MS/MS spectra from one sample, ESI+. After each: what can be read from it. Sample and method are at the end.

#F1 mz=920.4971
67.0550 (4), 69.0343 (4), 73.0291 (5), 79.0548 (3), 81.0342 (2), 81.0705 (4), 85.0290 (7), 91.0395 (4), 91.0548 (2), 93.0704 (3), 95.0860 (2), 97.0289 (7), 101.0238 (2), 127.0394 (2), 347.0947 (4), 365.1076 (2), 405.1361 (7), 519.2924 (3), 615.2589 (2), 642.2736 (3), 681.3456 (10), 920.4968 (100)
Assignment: Low-mass fragments fit 127.0394 C6H7O3+, 101.0238 C4H5O3+, 97.0289 C5H5O2+, 95.0860 C7H11+, 93.0704 C7H9+, 91.0548 C7H7+, 91.0395 C3H7O3+, 85.0290 C4H5O2+, 81.0705 C6H9+, 79.0548 C6H7+. Possible markers: 91.0548 (benzyl or tropylium). Collision energy 27.5.

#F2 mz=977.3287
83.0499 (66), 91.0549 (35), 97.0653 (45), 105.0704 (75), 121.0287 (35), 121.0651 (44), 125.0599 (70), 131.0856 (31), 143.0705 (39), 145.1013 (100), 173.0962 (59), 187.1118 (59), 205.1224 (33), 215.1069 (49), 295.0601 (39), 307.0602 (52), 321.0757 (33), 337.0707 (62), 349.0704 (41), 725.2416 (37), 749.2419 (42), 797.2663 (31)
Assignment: Precursor loses C6H12O6 to 797.2663. Low-mass fragments fit 145.1013 C11H13+, 143.0705 C7H11O3+, 131.0856 C10H11+, 125.0599 C7H9O2+, 121.0651 C8H9O+, 105.0704 C8H9+, 97.0653 C6H9O+, 91.0549 C7H7+. Possible markers: 91.0549 (benzyl or tropylium). Collision energy 27.5.

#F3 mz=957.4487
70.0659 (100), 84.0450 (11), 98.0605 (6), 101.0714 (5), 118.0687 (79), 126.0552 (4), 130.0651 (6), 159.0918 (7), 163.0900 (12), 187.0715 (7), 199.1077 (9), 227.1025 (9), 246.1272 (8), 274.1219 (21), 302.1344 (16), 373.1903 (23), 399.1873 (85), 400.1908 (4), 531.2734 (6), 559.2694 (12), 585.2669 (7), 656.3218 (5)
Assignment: Low-mass fragments fit 159.0918 C10H11N2+, 130.0651 C9H8N+, 98.0605 C5H8NO+, 84.0450 C4H6NO+. Collision energy 27.5.

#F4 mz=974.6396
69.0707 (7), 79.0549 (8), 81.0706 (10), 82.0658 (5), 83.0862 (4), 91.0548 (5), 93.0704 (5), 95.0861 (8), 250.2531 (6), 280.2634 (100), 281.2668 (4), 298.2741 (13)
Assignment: Low-mass fragments fit 95.0861 C7H11+, 82.0658 C5H8N+, 81.0706 C6H9+. Collision energy 27.5.

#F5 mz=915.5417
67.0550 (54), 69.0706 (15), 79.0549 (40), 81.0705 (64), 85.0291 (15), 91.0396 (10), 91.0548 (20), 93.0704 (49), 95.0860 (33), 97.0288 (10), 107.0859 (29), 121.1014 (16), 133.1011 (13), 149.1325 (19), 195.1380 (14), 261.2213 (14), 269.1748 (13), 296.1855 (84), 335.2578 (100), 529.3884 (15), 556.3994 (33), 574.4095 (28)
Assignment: Low-mass fragments fit 149.1325 C11H17+, 133.1011 C10H13+, 121.1014 C9H13+, 107.0859 C8H11+, 97.0288 C5H5O2+, 95.0860 C7H11+, 93.0704 C7H9+, 91.0548 C7H7+, 91.0396 C3H7O3+, 85.0291 C4H5O2+, 81.0705 C6H9+, 79.0549 C6H7+. Possible markers: 91.0548 (benzyl or tropylium). Collision energy 27.5.

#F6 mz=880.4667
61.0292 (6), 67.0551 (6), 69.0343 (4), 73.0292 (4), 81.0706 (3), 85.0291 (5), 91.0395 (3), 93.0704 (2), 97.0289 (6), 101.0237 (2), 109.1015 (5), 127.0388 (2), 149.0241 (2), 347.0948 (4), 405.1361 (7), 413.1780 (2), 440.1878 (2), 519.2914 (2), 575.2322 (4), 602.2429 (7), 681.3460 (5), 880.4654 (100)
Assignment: Low-mass fragments fit 127.0388 C6H7O3+, 109.1015 C8H13+, 101.0237 C4H5O3+, 97.0289 C5H5O2+, 93.0704 C7H9+, 91.0395 C3H7O3+, 85.0291 C4H5O2+, 81.0706 C6H9+. Collision energy 27.5.

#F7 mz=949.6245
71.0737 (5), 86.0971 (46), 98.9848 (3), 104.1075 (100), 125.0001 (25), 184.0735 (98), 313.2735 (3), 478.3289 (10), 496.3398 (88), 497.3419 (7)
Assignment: Low-mass fragments fit 104.1075 C5H14NO+, 86.0971 C5H12N+. Possible markers: 104.1075 (choline). Collision energy 27.5.

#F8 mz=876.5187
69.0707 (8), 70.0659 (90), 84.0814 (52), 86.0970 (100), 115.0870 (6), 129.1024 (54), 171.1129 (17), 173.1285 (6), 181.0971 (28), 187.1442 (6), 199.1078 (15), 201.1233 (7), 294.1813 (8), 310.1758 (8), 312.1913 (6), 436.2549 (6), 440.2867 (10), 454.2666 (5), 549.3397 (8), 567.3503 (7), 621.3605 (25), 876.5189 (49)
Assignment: Low-mass fragments fit 173.1285 C8H17N2O2+, 171.1129 C8H15N2O2+, 129.1024 C6H13N2O+, 115.0870 C5H11N2O+, 86.0970 C5H12N+, 84.0814 C5H10N+. Possible markers: 86.0970 (leucine or isoleucine immonium), 84.0814 (lysine or pipecolate immonium). Collision energy 27.5.

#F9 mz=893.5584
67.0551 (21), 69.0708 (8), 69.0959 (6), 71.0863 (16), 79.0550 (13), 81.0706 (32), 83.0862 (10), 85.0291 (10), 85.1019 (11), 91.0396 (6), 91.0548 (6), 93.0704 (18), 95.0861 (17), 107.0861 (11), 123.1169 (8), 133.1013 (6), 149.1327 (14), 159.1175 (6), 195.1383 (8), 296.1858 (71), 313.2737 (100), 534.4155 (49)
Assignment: Low-mass fragments fit 159.1175 C12H15+, 149.1327 C11H17+, 133.1013 C10H13+, 123.1169 C9H15+, 107.0861 C8H11+, 95.0861 C7H11+, 93.0704 C7H9+, 91.0548 C7H7+, 91.0396 C3H7O3+, 85.1019 C6H13+, 85.0291 C4H5O2+, 83.0862 C6H11+. Collision energy 27.5.

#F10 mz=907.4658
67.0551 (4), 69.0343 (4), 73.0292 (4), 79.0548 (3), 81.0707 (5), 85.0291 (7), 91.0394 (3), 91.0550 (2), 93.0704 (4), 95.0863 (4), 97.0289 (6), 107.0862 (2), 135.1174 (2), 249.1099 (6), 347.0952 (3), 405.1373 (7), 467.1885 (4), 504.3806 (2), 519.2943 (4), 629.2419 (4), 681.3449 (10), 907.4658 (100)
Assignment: Likely formula C45H72O17 ([M+Na]+, ion C45H72NaO17+). Collision energy 27.5.
Annotated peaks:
67.0551: C5H7+
69.0343: C4H5O+
73.0292: C3H5O2+
79.0548: C6H7+
81.0707: C6H9+
85.0291: C4H5O2+
91.0394: C3H7O3+
91.0550: C7H7+
93.0704: C7H9+
95.0863: C7H11+
97.0289: C5H5O2+
107.0862: C8H11+
135.1174: C10H15+
249.1099: C12H18NaO4+
347.0952: C12H20NaO10+
405.1373: C15H26NaO11+
467.1885: C21H32NaO10+
519.2943: C27H44NaO8+
629.2419: C27H42NaO15+
907.4658: precursor

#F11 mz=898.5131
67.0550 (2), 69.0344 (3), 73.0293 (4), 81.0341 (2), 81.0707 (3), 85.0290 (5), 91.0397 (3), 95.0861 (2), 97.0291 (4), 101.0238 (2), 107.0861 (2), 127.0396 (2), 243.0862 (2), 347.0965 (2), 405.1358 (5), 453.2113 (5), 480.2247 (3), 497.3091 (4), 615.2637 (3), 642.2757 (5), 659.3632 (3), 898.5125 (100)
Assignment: Low-mass fragments fit 127.0396 C6H7O3+, 107.0861 C8H11+, 101.0238 C4H5O3+, 97.0291 C5H5O2+, 95.0861 C7H11+, 85.0290 C4H5O2+, 81.0341 C5H5O+. Collision energy 27.5.

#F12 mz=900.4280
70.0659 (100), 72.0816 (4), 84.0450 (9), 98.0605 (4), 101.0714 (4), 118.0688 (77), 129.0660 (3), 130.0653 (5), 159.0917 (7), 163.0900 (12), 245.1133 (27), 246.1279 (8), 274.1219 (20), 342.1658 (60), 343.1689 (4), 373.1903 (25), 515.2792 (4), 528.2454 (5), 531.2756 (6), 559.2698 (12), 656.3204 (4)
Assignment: Low-mass fragments fit 159.0917 C10H11N2+, 130.0653 C9H8N+, 84.0450 C4H6NO+. Collision energy 27.5.

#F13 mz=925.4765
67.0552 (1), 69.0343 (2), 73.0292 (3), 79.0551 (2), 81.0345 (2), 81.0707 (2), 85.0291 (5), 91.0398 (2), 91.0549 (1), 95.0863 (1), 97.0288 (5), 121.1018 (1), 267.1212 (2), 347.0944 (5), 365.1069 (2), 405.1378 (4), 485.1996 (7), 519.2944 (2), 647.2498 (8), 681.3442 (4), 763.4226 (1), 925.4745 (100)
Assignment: Likely formula C45H74O18 ([M+Na]+, ion C45H74NaO18+). Collision energy 27.5.
Annotated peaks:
67.0552: C5H7+
69.0343: C4H5O+
73.0292: C3H5O2+
79.0551: C6H7+
81.0345: C5H5O+
81.0707: C6H9+
85.0291: C4H5O2+
91.0398: C3H7O3+
91.0549: C7H7+
95.0863: C7H11+
97.0288: C5H5O2+
121.1018: C9H13+
267.1212: C12H20NaO5+
365.1069: C12H22NaO11+
405.1378: C15H26NaO11+
485.1996: C21H34NaO11+
519.2944: C27H44NaO8+
925.4745: precursor

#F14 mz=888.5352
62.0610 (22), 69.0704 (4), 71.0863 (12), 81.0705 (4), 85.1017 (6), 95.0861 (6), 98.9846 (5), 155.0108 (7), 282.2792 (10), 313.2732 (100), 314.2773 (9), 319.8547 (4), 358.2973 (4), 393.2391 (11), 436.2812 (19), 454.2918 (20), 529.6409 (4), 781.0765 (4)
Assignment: Low-mass fragments fit 95.0861 C7H11+, 85.1017 C6H13+. Collision energy 27.5.

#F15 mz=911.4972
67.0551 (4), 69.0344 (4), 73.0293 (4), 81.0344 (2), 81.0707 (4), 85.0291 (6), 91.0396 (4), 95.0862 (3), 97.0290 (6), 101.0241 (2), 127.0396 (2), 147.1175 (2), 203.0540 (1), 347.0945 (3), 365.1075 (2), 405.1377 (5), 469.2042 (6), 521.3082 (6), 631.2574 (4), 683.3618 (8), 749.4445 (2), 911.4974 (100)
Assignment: Likely formula C45H76O17 ([M+Na]+, ion C45H76NaO17+). Collision energy 27.5.
Annotated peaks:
67.0551: C5H7+
69.0344: C4H5O+
73.0293: C3H5O2+
81.0344: C5H5O+
81.0707: C6H9+
85.0291: C4H5O2+
91.0396: C3H7O3+
95.0862: C7H11+
97.0290: C5H5O2+
101.0241: C4H5O3+
127.0396: C6H7O3+
147.1175: C11H15+
203.0540: C6H12NaO6+
347.0945: C12H20NaO10+
365.1075: C14H21O11+
405.1377: C15H26NaO11+
469.2042: C21H34NaO10+
521.3082: C27H46NaO8+
631.2574: C27H44NaO15+
683.3618: C33H56NaO13+
749.4445: C39H66NaO12+
911.4974: precursor

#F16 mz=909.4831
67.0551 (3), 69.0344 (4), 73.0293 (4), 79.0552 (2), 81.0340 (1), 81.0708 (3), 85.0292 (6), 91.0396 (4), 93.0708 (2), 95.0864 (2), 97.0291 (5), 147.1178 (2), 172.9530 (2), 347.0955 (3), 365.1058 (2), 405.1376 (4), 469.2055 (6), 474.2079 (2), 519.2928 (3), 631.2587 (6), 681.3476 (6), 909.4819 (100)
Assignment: Best ion formula, uncertain: C45H74NaO17+. Collision energy 27.5.
Annotated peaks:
67.0551: C5H7+
69.0344: C4H5O+
73.0293: C3H5O2+
79.0552: C6H7+
81.0340: C5H5O+
81.0708: C6H9+
85.0292: C4H5O2+
91.0396: C3H7O3+
93.0708: C7H9+
95.0864: C7H11+
97.0291: C5H5O2+
147.1178: C11H15+
347.0955: C12H20NaO10+
365.1058: C12H22NaO11+
405.1376: C15H26NaO11+
469.2055: C21H34NaO10+
519.2928: C27H44NaO8+
631.2587: C27H44NaO15+
909.4819: precursor

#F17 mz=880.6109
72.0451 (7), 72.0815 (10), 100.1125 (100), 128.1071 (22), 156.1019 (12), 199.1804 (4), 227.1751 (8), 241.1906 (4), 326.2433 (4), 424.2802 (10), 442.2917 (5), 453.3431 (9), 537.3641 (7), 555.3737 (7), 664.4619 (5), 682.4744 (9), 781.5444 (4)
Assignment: Low-mass fragments fit 156.1019 C8H14NO2+, 128.1071 C7H14NO+, 100.1125 C6H14N+. Collision energy 27.5.

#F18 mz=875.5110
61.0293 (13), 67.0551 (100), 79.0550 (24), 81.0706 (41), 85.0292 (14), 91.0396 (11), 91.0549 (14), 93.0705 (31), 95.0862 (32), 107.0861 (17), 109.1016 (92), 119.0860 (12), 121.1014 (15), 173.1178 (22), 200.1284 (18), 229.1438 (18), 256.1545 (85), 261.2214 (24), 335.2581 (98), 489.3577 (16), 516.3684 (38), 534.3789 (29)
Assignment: Low-mass fragments fit 173.1178 C9H17O3+, 121.1014 C9H13+, 119.0860 C9H11+, 109.1016 C8H13+, 107.0861 C8H11+, 95.0862 C7H11+, 93.0705 C7H9+, 91.0549 C7H7+, 91.0396 C3H7O3+. Collision energy 27.5.

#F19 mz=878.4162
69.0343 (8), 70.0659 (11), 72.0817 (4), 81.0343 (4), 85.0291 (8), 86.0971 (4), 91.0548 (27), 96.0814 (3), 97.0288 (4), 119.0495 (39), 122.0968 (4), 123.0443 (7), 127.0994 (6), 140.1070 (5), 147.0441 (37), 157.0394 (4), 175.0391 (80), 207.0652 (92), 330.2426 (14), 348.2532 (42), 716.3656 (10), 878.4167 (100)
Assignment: Best ion formula, uncertain: C44H64NO17+. Class: Steroids and steroid derivatives. Collision energy 27.5.
Annotated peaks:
69.0343: C4H5O+
81.0343: C5H5O+
85.0291: C4H5O2+
91.0548: C7H7+
97.0288: C5H5O2+
119.0495: C8H7O+
123.0443: C7H7O2+
147.0441: C9H7O2+
175.0391: C10H7O3+
207.0652: C11H11O4+
330.2426: C21H32NO2+
348.2532: C21H34NO3+
716.3656: C38H54NO12+
878.4167: precursor

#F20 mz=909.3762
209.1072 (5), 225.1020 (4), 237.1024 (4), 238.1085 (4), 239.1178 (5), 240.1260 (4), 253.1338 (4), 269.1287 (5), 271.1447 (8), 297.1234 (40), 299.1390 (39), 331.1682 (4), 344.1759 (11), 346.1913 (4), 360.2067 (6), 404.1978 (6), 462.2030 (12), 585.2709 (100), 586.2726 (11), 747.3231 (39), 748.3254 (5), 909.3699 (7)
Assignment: [M+H]+ of C45H56N4O16; a weak lead is C=CC1=C(C)C(=Cc2[nH]c(Cc3[nH]c(C=C4NC(=O)C(C)=C4C=C)c(C)c3CCC(=O)OC3OC(CO)C(O)C(O)C3O)c(CCC(=O)OC3OC(CO)C(O)C(O)C3O)c2C)NC1=O or something close to it. Class: Tetrapyrroles and derivatives. Collision energy 27.5.
Possible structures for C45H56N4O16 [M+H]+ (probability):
C=CC1=C(C)C(=Cc2[nH]c(Cc3[nH]c(C=C4NC(=O)C(C)=C4C=C)c(C)c3CCC(=O)OC3OC(CO)C(O)C(O)C3O)c(CCC(=O)OC3OC(CO)C(O)C(O)C3O)c2C)NC1=O 26%
other 74%
Annotated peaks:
209.1072: C14H13N2+
237.1024: C15H13N2O+
239.1178: C15H15N2O+
269.1287: C16H17N2O2+
271.1447: C16H19N2O2+
297.1234: C17H17N2O3+
299.1390: C17H19N2O3+
344.1759: C22H22N3O+
346.1913: C22H24N3O+
360.2067: C23H26N3O+
404.1978: C24H26N3O3+
462.2030: C26H28N3O5+
909.3699: precursor

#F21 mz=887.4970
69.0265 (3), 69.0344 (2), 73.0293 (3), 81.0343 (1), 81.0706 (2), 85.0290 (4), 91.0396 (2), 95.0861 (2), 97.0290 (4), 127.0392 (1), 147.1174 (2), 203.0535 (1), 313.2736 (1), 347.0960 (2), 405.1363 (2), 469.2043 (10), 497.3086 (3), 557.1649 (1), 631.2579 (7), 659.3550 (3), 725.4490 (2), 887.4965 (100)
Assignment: Likely formula C43H76O17 ([M+Na]+, ion C43H76NaO17+). Collision energy 27.5.
Annotated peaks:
69.0344: C4H5O+
73.0293: C3H5O2+
81.0343: C5H5O+
81.0706: C6H9+
85.0290: C4H5O2+
91.0396: C3H7O3+
95.0861: C7H11+
97.0290: C5H5O2+
127.0392: C6H7O3+
147.1174: C11H15+
203.0535: C6H12NaO6+
313.2736: C19H37O3+
347.0960: C12H20NaO10+
469.2043: C21H34NaO10+
497.3086: C25H46NaO8+
631.2579: C27H44NaO15+
725.4490: C39H65O12+
887.4965: precursor

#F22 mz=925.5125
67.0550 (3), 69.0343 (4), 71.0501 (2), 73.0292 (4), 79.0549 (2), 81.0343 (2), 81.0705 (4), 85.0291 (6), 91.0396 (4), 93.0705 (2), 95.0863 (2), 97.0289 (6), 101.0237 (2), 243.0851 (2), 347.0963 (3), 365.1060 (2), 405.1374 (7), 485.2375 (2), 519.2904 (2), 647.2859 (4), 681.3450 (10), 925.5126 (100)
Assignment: Best ion formula, uncertain: C46H78NaO17+. Collision energy 27.5.
Annotated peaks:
67.0550: C5H7+
69.0343: C4H5O+
71.0501: C4H7O+
73.0292: C3H5O2+
79.0549: C6H7+
81.0343: C5H5O+
81.0705: C6H9+
85.0291: C4H5O2+
91.0396: C3H7O3+
93.0705: C7H9+
95.0863: C7H11+
97.0289: C5H5O2+
101.0237: C4H5O3+
243.0851: C9H16NaO6+
347.0963: C12H20NaO10+
365.1060: C12H22NaO11+
405.1374: C15H26NaO11+
485.2375: C22H38NaO10+
681.3450: C33H54NaO13+
925.5126: precursor
